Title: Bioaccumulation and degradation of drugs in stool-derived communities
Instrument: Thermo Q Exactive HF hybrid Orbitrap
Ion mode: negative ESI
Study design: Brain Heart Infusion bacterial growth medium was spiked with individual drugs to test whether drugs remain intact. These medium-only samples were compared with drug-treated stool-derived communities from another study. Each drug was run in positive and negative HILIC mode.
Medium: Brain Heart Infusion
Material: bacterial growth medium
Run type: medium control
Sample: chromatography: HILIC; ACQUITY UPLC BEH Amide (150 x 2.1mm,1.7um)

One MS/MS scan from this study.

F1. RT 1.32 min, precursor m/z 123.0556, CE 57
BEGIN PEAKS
	mz:66.034; h:1.00; assignment:C4H4N-
	mz:79.956; h:0.27
	mz:94.980; h:0.09
	mz:123.055; h:0.34; assignment:C6H7N2O- precursor
END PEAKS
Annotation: Best ion formula, uncertain: C6H7N2O-.
